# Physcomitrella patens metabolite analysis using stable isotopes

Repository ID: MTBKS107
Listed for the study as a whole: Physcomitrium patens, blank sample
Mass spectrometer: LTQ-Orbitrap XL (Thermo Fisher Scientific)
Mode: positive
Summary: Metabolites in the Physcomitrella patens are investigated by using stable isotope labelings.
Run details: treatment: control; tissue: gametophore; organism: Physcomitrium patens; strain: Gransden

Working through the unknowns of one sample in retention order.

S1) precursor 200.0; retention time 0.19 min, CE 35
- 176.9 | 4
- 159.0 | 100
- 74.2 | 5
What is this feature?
Reads as inorganic or metal-containing ion.

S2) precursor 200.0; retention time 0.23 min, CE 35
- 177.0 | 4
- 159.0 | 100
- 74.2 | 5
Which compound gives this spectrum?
Reads as inorganic or metal-containing ion. This scan alone may not settle the call.

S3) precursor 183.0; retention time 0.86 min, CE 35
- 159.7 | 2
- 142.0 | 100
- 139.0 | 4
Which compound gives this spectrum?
Reads as inorganic or metal-containing ion. This scan alone may not settle the call.

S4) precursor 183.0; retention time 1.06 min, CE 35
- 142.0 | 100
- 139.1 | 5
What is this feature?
Reads as inorganic or metal-containing ion. This scan alone may not settle the call.

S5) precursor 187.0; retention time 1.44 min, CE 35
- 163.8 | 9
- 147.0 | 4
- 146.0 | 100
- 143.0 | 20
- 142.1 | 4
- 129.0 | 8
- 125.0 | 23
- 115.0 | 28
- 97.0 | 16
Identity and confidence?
Reads as inorganic or metal-containing ion. This scan alone may not settle the call.

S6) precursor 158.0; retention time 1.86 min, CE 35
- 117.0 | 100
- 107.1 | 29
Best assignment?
Reads as inorganic or metal-containing ion. This scan alone may not settle the call.

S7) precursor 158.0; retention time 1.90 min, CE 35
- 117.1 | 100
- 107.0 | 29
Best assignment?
Reads as inorganic or metal-containing ion. This scan alone may not settle the call.

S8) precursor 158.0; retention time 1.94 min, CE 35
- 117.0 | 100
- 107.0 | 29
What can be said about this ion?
Reads as inorganic or metal-containing ion. This scan alone may not settle the call.
